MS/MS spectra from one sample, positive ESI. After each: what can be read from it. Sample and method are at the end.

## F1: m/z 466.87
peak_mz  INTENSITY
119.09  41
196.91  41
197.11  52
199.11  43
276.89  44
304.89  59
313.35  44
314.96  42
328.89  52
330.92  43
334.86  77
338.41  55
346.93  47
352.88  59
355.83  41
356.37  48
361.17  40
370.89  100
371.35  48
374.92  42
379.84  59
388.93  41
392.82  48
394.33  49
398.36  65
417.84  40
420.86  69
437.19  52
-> Reads as inorganic or metal-containing ion. RT = 299 s

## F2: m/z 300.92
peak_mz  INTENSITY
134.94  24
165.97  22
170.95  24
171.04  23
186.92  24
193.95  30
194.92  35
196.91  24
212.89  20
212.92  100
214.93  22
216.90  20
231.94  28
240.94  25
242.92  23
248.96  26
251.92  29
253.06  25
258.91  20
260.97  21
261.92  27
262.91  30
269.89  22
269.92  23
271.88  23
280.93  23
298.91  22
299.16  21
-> Reads as inorganic or metal-containing ion. RT = 305 s

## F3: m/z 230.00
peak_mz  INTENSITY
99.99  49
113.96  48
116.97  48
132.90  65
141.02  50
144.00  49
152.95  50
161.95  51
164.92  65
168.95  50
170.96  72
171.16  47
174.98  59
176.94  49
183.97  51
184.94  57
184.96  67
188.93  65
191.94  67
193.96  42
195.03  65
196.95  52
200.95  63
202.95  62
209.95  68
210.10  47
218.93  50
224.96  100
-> Reads as inorganic or metal-containing ion. RT = 310 s

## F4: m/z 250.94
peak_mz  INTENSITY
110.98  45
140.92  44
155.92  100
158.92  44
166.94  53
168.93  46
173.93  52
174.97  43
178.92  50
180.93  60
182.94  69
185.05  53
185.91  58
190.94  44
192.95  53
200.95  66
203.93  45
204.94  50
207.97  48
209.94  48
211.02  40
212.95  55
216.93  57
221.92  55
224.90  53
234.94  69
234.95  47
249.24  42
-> Reads as inorganic or metal-containing ion. RT = 310 s

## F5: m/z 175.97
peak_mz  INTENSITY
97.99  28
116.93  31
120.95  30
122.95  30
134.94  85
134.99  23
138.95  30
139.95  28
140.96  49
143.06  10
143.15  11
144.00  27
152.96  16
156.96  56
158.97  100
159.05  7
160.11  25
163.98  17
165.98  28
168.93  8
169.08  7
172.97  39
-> Reads as inorganic or metal-containing ion. RT = 310 s

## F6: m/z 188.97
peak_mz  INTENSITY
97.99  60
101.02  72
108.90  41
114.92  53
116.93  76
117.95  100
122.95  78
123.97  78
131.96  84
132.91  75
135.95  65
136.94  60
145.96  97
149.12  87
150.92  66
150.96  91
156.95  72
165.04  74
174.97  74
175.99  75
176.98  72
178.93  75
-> Reads as inorganic or metal-containing ion. RT = 317 s

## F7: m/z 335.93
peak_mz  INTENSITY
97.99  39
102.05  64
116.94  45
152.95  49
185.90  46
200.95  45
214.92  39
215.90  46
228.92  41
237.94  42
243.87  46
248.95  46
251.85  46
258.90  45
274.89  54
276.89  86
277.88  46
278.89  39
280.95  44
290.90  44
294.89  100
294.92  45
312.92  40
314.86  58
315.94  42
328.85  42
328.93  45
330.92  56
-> Reads as inorganic or metal-containing ion. RT = 320 s

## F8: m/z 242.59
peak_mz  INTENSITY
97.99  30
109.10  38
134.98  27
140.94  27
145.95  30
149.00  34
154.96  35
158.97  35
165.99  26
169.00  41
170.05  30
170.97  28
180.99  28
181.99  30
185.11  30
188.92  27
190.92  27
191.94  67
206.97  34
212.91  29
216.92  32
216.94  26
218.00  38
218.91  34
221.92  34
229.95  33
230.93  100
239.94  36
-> Reads as inorganic or metal-containing ion. RT = 333 s

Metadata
Organism: Homo sapiens
Mass spectrometer: maXis
Run details: clinical group: cystic fibrosis; method: maXis qTOF, positive mode; material: sputum; extract: ethyl acetate then methanol
Study: 4y longitudinal
Accession: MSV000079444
